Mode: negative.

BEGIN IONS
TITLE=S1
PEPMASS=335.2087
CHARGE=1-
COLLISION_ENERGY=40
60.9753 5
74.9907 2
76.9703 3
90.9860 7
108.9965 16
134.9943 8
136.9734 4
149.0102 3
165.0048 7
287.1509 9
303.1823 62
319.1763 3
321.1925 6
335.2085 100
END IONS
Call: Losses from the precursor: CH4O to 303.1823. Tentative formulas, best first: C16H31O7-, score 0.87. Top candidate: [M-H]- of C16H32O7. Assuming C16H31O7-: assigned ions: 321.1925 C15H29O7-, 319.1763 C15H27O7-, 303.1823 C15H27O6-, 287.1509 C14H23O6-, 165.0048 C4H5O7-, 149.0102 C4H5O6-, 136.9734 C2HO7-, 134.9943 C3H3O6-. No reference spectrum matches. Retention time: 14.2 min.

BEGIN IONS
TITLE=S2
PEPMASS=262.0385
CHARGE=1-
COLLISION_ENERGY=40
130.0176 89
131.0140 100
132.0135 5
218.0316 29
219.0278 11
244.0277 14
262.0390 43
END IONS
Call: Likely metal adduct ion. Estimated probability 0.60. Retention time: 14.2 min.

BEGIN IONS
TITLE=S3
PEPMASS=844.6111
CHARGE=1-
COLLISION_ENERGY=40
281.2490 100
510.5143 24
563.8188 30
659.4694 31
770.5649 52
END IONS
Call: Likely the lipid PS 40:1 (C46H88NO10P, [M-H]-). Estimated probability 0.79. Retention time: 14.3 min.
Fragment ions: 659.4694 C36H68O8P- (loss of C10H19NO2); 281.2490 C18H33O2-

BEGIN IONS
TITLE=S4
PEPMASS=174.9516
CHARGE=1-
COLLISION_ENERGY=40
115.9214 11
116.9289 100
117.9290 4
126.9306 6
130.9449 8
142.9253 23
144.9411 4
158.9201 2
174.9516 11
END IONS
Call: Likely inorganic or metal-containing ion. Estimated probability 0.80. Retention time: 14.3 min.

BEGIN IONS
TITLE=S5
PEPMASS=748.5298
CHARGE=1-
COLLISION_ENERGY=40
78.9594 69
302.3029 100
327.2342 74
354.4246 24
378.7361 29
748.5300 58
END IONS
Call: Ion formula probably C43H75NO7P-. Retention time: 14.3 min.

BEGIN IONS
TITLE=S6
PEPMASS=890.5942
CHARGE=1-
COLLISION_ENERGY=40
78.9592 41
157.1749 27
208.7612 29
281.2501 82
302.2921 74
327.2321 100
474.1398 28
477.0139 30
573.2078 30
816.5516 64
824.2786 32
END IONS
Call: Ion formula C50H85NO10P-; adduct and structure open. Retention time: 14.3 min.

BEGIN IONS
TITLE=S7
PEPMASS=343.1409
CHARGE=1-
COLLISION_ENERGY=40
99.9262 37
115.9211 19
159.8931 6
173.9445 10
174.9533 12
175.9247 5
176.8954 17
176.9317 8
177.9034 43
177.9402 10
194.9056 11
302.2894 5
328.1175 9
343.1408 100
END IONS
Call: Likely metal adduct ion. Estimated probability 0.76. Retention time: 14.3 min.

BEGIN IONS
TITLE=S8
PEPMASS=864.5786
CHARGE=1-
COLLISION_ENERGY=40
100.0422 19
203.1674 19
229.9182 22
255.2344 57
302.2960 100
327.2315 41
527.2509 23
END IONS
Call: Ion formula probably C48H83NO10P-. Retention time: 14.3 min.

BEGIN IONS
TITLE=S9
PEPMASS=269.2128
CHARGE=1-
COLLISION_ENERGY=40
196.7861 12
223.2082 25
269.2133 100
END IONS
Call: Ion formula probably C16H29O3-. This scan alone may not settle the call. Estimated probability 0.86. Retention time: 14.2 min.
Fragment ions: 269.2133 C16H29O3- (precursor); 223.2082 C15H27O- (loss of CH2O2)

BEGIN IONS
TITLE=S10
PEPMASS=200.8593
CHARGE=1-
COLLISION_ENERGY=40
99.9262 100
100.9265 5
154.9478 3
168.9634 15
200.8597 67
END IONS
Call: Likely inorganic or metal-containing ion. Estimated probability 0.80. Retention time: 14.2 min.

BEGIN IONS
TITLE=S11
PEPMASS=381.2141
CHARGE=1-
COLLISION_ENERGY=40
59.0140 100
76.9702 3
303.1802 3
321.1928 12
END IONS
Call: Losses from the precursor: C2H4O2 to 321.1928. Tentative formulas, best first: C17H33O9-, score 0.81. Assuming C17H33O9-: peaks explained: 321.1928 C15H29O7-, 59.0140 C2H3O2-. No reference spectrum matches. Retention time: 14.2 min.

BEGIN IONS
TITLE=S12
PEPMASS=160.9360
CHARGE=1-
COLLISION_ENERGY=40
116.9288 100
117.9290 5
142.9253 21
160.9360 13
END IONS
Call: Likely inorganic or metal-containing ion. Estimated probability 0.80. Retention time: 14.3 min.

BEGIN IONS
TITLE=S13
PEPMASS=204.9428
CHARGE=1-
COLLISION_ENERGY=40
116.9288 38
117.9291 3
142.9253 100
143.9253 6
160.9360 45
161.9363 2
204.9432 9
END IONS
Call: Likely inorganic or metal-containing ion. Estimated probability 0.80. Retention time: 14.2 min.

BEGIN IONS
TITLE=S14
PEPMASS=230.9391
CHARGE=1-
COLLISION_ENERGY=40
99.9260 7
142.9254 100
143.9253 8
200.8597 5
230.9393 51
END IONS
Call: Likely inorganic or metal-containing ion. Estimated probability 0.80. Retention time: 14.2 min.

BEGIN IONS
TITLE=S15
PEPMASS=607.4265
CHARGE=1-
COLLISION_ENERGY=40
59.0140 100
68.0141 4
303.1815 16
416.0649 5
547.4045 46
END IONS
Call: Losses from the precursor: C2H4O2 to 547.4045. No formula scored well. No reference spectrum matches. Retention time: 14.2 min.

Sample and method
Sample origin: Mus musculus
MS platform: Thermo Q Exactive HF hybrid Orbitrap
Run details: genotype: FMR1 knockout; material: anterior cingulate cortex; treatment: KO
Study: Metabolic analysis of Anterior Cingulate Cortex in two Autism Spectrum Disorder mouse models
